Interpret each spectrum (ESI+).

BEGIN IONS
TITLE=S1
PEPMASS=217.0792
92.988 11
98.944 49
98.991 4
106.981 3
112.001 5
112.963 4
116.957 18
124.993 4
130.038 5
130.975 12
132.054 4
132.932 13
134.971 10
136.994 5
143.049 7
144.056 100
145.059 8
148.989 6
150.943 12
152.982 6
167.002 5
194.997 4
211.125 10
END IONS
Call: Formula: undetermined. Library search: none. RT = 86 s

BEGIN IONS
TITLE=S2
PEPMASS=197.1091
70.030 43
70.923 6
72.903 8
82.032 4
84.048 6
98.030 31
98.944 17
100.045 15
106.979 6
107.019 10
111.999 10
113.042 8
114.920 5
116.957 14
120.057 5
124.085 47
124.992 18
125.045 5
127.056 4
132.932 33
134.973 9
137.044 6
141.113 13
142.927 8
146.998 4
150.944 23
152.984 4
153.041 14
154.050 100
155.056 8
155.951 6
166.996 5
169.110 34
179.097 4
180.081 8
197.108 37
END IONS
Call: Formula: undetermined. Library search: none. RT = 88 s

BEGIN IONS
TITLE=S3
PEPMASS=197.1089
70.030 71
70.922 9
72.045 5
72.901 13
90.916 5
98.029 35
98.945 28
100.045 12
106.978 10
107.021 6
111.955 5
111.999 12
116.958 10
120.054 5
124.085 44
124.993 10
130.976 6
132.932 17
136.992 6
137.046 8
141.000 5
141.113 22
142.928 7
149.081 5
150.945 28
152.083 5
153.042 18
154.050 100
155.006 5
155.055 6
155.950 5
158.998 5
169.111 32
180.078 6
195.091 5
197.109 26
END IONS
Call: Formula: undetermined. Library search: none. RT = 90 s

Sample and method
Organism: Micrococcus sp.
Acquired on: impact HD
Run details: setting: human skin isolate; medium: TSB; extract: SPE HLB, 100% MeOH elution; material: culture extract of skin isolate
Project: Human Skin Microbiome Isolates
Keywords: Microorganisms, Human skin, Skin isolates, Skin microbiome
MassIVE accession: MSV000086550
